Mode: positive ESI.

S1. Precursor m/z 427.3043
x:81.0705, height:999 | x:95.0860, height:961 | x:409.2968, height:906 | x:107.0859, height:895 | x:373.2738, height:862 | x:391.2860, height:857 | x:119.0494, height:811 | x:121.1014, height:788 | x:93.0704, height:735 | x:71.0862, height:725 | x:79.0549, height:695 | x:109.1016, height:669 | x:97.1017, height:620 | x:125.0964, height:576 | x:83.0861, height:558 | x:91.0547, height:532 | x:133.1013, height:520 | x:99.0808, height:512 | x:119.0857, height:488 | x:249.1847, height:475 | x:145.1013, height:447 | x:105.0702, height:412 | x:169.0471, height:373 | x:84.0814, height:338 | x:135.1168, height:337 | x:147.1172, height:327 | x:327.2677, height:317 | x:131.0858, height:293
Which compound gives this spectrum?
Losses from the precursor: 3 H2O to 373.2738. Low-mass fragments fit 147.1172 C11H15+, 145.1013 C11H13+, 135.1168 C10H15+, 133.1013 C10H13+, 131.0858 C10H11+, 125.0964 C8H13O+, 121.1014 C9H13+, 119.0857 C9H11+, 109.1016 C8H13+, 107.0859 C8H11+, 105.0702 C8H9+, 99.0808 C6H11O+, 97.1017 C7H13+, 95.0860 C7H11+, 93.0704 C7H9+, 91.0547 C7H7+, 84.0814 C5H10N+, 83.0861 C6H11+, 81.0705 C6H9+, 79.0549 C6H7+, 71.0862 C5H11+. No formula scored well. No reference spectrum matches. It comes off at 663 s.

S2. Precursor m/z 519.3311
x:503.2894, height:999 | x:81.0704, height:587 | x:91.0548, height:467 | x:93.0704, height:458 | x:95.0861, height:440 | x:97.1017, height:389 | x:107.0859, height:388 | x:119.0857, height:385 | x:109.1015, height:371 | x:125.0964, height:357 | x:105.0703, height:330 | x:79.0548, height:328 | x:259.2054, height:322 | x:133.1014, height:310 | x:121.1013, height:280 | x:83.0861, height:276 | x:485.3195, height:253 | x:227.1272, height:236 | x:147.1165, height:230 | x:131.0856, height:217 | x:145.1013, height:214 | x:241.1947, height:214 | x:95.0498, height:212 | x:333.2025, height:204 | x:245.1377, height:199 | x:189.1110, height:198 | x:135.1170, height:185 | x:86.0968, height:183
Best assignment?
Low-mass fragments fit 147.1165 C11H15+, 145.1013 C11H13+, 135.1170 C10H15+, 133.1014 C10H13+, 131.0856 C10H11+, 125.0964 C8H13O+, 121.1013 C9H13+, 119.0857 C9H11+, 109.1015 C8H13+, 107.0859 C8H11+, 105.0703 C8H9+, 97.1017 C7H13+, 95.0861 C7H11+, 95.0498 C6H7O+, 93.0704 C7H9+, 91.0548 C7H7+, 86.0968 C5H12N+, 83.0861 C6H11+, 81.0704 C6H9+, 79.0548 C6H7+. No formula scored well. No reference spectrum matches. It comes off at 657 s.

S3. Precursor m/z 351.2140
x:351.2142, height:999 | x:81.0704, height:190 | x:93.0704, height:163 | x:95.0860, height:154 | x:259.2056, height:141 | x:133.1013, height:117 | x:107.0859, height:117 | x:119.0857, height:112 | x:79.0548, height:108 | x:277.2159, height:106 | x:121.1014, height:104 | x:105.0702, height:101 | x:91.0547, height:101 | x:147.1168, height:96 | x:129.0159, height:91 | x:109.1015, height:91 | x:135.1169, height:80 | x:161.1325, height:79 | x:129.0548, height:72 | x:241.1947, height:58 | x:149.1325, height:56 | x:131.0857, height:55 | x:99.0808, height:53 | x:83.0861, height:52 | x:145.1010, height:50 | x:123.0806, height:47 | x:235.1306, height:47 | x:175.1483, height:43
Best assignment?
C18H32NaO5+; most likely C18H32O5 as [M+Na]+. No structure assigned. A better scan would help confirm this. Confidence 0.77. It comes off at 671 s.
Fragment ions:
79.0548 C6H7+
81.0704 C6H9+
83.0861 C6H11+
91.0547 C7H7+
93.0704 C7H9+
95.0860 C7H11+
99.0808 C6H11O+
105.0702 C8H9+
107.0859 C8H11+
109.1015 C8H13+
119.0857 C9H11+
121.1014 C9H13+
123.0806 C8H11O+
129.0159 C3H6NaO4+
129.0548 C6H9O3+
131.0857 C10H11+
133.1013 C10H13+
135.1169 C10H15+
145.1010 C11H13+
147.1168 C11H15+
149.1325 C11H17+
161.1325 C12H17+
175.1483 C13H19+
235.1306 C12H20NaO3+
259.2056 C18H27O+ (H5NaO4 lost)
277.2159 C18H29O2+ (H3NaO3 lost)
351.2142 precursor

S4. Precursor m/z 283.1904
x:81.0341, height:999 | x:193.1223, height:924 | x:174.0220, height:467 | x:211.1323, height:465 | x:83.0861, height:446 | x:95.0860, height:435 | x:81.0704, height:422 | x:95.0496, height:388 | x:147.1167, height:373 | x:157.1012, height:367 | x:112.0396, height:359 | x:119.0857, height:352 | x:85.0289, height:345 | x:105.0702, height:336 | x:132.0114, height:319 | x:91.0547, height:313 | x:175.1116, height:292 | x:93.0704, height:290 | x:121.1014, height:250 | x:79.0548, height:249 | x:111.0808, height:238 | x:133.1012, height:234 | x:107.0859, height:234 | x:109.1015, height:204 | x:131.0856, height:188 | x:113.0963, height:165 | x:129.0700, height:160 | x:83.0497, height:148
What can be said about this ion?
C16H27O4+; most likely C16H26O4 as [M+H]+. No structure assigned. Confidence 0.82. It comes off at 666 s.
Fragment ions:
79.0548 C6H7+
81.0341 C5H5O+
81.0704 C6H9+
83.0497 C5H7O+
83.0861 C6H11+
85.0289 C4H5O2+
91.0547 C7H7+
93.0704 C7H9+
95.0496 C6H7O+
95.0860 C7H11+
105.0702 C8H9+
107.0859 C8H11+
109.1015 C8H13+
111.0808 C7H11O+
113.0963 C7H13O+
119.0857 C9H11+
121.1014 C9H13+
129.0700 C10H9+
131.0856 C10H11+
133.1012 C10H13+
147.1167 C11H15+
193.1223 C12H17O2+ (C4H10O2 lost)
211.1323 C12H19O3+ (C4H8O lost)

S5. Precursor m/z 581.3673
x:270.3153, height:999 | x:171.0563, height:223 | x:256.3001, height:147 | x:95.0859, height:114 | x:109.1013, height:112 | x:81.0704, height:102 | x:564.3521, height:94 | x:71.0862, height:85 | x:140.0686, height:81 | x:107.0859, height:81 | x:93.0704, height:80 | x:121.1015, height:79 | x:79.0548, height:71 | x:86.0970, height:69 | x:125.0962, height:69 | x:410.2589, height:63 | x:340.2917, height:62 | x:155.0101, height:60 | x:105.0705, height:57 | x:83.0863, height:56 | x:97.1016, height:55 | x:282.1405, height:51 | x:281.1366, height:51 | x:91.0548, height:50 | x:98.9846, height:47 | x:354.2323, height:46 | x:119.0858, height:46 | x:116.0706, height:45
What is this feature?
Low-mass fragments fit 125.0962 C8H13O+, 121.1015 C9H13+, 109.1013 C8H13+, 107.0859 C8H11+, 105.0705 C8H9+, 97.1016 C7H13+, 95.0859 C7H11+, 93.0704 C7H9+, 91.0548 C7H7+, 86.0970 C5H12N+, 81.0704 C6H9+, 79.0548 C6H7+, 71.0862 C5H11+. No formula scored well. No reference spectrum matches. It comes off at 660 s.

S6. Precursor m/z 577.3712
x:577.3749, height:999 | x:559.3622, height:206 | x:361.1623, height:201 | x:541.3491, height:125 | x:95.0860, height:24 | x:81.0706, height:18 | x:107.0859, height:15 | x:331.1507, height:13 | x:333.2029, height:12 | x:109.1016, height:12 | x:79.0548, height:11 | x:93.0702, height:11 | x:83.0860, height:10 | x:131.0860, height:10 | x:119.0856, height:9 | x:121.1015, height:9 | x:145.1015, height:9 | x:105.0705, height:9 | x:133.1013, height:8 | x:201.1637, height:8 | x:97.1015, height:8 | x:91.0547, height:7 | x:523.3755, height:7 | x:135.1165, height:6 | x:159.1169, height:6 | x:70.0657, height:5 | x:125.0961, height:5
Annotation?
Losses from the precursor: H2O to 559.3622. Low-mass fragments fit 109.1016 C8H13+, 107.0859 C8H11+, 95.0860 C7H11+, 93.0702 C7H9+, 81.0706 C6H9+, 79.0548 C6H7+. Tentative formulas, best first: C31H54NaO8+ (96% of fragment height). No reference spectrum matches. It comes off at 667 s.

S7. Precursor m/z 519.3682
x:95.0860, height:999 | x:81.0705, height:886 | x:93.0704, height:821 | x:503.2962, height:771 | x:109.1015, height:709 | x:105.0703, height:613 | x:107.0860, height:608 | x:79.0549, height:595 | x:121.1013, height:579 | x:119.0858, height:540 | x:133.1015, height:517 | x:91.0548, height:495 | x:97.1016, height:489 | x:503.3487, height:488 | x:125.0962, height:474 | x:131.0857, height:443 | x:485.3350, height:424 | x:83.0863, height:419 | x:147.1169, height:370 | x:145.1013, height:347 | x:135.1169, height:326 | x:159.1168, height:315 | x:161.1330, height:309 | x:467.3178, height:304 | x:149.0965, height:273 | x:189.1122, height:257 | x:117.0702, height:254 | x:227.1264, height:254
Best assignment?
Low-mass fragments fit 161.1330 C12H17+, 159.1168 C12H15+, 149.0965 C10H13O+, 147.1169 C11H15+, 145.1013 C11H13+, 135.1169 C10H15+, 133.1015 C10H13+, 131.0857 C10H11+, 125.0962 C8H13O+, 121.1013 C9H13+, 119.0858 C9H11+, 117.0702 C9H9+, 109.1015 C8H13+, 107.0860 C8H11+, 105.0703 C8H9+, 97.1016 C7H13+, 95.0860 C7H11+, 93.0704 C7H9+, 91.0548 C7H7+, 83.0863 C6H11+, 81.0705 C6H9+, 79.0549 C6H7+. No formula scored well. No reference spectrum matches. It comes off at 666 s.

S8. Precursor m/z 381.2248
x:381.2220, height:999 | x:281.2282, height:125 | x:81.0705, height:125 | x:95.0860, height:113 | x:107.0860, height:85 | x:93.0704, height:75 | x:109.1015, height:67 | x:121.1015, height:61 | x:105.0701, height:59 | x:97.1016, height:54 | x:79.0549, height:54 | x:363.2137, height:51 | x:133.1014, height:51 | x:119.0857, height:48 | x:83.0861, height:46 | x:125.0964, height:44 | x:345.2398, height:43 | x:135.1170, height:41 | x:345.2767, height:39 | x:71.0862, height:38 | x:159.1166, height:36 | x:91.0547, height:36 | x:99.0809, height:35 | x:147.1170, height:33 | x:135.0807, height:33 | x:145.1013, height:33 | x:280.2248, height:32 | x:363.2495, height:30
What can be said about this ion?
Low-mass fragments fit 159.1166 C12H15+, 147.1170 C11H15+, 145.1013 C11H13+, 135.1170 C10H15+, 135.0807 C9H11O+, 133.1014 C10H13+, 125.0964 C8H13O+, 121.1015 C9H13+, 119.0857 C9H11+, 109.1015 C8H13+, 107.0860 C8H11+, 105.0701 C8H9+, 99.0809 C6H11O+, 97.1016 C7H13+, 95.0860 C7H11+, 93.0704 C7H9+, 91.0547 C7H7+, 83.0861 C6H11+, 81.0705 C6H9+, 79.0549 C6H7+, 71.0862 C5H11+. No formula scored well. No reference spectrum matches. It comes off at 664 s.

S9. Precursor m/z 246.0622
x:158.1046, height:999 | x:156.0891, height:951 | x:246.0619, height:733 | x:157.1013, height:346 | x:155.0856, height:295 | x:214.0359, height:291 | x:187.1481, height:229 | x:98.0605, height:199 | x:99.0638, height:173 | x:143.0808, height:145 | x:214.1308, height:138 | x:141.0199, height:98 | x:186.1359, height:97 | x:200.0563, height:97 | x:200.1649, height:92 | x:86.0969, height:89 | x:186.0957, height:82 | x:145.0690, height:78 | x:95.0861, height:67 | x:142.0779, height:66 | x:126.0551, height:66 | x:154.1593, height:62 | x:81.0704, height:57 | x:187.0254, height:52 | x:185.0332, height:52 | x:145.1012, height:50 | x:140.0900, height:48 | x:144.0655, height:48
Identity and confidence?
Losses from the precursor: CH4O to 214.0359. Low-mass fragments fit 126.0551 C6H8NO2+, 98.0605 C5H8NO+. No formula scored well. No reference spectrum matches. It comes off at 659 s.

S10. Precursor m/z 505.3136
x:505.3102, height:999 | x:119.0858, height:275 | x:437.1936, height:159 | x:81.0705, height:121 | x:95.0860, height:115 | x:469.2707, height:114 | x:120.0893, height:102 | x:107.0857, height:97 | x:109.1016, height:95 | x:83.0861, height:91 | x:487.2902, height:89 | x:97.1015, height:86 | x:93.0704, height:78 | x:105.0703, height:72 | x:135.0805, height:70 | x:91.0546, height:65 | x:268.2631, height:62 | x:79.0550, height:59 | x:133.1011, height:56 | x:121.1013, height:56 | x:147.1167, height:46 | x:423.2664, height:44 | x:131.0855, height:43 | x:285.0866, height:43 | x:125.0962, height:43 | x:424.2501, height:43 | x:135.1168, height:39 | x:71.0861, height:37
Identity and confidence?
Low-mass fragments fit 147.1167 C11H15+, 135.1168 C10H15+, 135.0805 C9H11O+, 133.1011 C10H13+, 131.0855 C10H11+, 125.0962 C8H13O+, 121.1013 C9H13+, 119.0858 C9H11+, 109.1016 C8H13+, 107.0857 C8H11+, 105.0703 C8H9+, 97.1015 C7H13+, 95.0860 C7H11+, 93.0704 C7H9+, 91.0546 C7H7+, 83.0861 C6H11+, 81.0705 C6H9+, 79.0550 C6H7+, 71.0861 C5H11+. No formula scored well. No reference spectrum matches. It comes off at 671 s.

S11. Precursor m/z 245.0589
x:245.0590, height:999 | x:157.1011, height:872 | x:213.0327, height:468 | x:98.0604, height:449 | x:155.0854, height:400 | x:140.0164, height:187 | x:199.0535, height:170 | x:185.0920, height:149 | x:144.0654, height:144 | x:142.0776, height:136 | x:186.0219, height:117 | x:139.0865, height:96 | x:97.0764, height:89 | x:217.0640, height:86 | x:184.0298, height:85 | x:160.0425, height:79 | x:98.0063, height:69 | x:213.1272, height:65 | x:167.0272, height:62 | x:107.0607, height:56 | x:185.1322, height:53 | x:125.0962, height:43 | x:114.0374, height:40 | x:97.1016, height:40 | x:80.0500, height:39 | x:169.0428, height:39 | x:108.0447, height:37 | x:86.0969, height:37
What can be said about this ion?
Ion formula probably C9H13N2O4S+. Confidence 0.59. It comes off at 658 s.
Fragment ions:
80.0500 C5H6N+
97.0764 C5H9N2+
97.1016 C7H13+
98.0063 C4H4NS+
98.0604 C5H8NO+
107.0607 C6H7N2+
108.0447 C6H6NO+
114.0374 C5H8NS+
125.0962 C8H13O+
139.0865 C7H11N2O+
140.0164 C6H6NOS+
144.0654 C6H10NO3+
160.0425 C6H10NO2S+ (C3H3NO2 lost)
167.0272 C7H7N2OS+ (C2H6O3 lost)
169.0428 C7H9N2OS+ (C2H4O3 lost)
185.0920 C8H13N2O3+ (COS lost)
186.0219 C7H8NO3S+ (C2H5NO lost)
199.0535 C8H11N2O2S+ (CH2O2 lost)
213.0327 C8H9N2O3S+ (CH4O lost)
217.0640 C8H13N2O3S+ (CO lost)
245.0590 precursor

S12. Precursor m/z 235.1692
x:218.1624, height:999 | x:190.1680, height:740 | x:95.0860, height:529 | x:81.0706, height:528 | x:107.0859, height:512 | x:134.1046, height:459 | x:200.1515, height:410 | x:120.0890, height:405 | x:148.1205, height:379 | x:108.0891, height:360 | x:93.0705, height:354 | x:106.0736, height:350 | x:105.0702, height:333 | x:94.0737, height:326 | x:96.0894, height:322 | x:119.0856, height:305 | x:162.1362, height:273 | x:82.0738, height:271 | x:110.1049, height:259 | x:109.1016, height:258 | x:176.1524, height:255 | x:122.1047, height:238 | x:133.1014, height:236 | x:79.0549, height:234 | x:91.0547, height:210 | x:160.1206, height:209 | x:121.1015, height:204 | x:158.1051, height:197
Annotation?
C15H23O2+; most likely C15H22O2 as [M+H]+. No structure assigned. Some main peaks are unassigned, so the spectrum may be mixed. It comes off at 669 s.

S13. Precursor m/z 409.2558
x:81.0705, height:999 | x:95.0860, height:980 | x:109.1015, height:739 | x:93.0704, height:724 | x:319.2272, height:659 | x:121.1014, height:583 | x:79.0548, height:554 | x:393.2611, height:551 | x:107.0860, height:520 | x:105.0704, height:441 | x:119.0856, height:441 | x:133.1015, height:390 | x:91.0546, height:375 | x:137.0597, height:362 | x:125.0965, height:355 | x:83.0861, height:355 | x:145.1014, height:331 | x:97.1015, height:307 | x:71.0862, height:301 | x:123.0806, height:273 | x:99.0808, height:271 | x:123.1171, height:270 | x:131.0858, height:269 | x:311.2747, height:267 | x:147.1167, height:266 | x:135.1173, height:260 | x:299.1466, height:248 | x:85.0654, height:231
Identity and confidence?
Low-mass fragments fit 147.1167 C11H15+, 145.1014 C11H13+, 135.1173 C10H15+, 133.1015 C10H13+, 131.0858 C10H11+, 125.0965 C8H13O+, 123.1171 C9H15+, 123.0806 C8H11O+, 121.1014 C9H13+, 119.0856 C9H11+, 109.1015 C8H13+, 107.0860 C8H11+, 105.0704 C8H9+, 99.0808 C6H11O+, 97.1015 C7H13+, 95.0860 C7H11+, 93.0704 C7H9+, 91.0546 C7H7+, 85.0654 C5H9O+, 83.0861 C6H11+, 81.0705 C6H9+, 79.0548 C6H7+, 71.0862 C5H11+. No formula scored well. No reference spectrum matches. It comes off at 662 s.

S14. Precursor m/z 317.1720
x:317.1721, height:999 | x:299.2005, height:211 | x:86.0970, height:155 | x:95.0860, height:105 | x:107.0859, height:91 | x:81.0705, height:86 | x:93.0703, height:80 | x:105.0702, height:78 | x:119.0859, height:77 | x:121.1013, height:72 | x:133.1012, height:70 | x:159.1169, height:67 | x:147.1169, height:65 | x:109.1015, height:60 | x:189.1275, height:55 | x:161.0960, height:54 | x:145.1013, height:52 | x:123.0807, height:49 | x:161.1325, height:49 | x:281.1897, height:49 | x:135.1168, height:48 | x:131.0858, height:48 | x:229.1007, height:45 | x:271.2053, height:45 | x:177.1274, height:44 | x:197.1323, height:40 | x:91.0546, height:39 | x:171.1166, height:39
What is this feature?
Low-mass fragments fit 161.1325 C12H17+, 159.1169 C12H15+, 147.1169 C11H15+, 145.1013 C11H13+, 135.1168 C10H15+, 133.1012 C10H13+, 131.0858 C10H11+, 123.0807 C8H11O+, 121.1013 C9H13+, 119.0859 C9H11+, 109.1015 C8H13+, 107.0859 C8H11+, 105.0702 C8H9+, 95.0860 C7H11+, 93.0703 C7H9+, 91.0546 C7H7+, 86.0970 C5H12N+, 81.0705 C6H9+. No formula scored well. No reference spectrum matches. It comes off at 668 s.

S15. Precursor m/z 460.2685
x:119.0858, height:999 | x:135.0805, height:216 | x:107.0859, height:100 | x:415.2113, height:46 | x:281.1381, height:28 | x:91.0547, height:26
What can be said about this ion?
Tentative formulas, best first: C26H38NO6+ (100% of fragment height). Under C26H38NO6+: fragments: 415.2113 C24H31O6+, 135.0805 C9H11O+, 119.0858 C9H11+, 107.0859 C8H11+. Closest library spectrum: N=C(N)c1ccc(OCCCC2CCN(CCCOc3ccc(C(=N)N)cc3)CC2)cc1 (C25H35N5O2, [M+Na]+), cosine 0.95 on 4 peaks; too weak to name it. It comes off at 672 s.

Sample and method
Organism: Streptomyces clavuligerus
MS platform: Q Exactive
Study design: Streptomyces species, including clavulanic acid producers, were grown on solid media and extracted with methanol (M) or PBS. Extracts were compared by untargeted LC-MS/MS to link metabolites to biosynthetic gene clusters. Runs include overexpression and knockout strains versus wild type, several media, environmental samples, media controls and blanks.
Sample metadata: genotype: nocE overexpression; extract: methanol
Title: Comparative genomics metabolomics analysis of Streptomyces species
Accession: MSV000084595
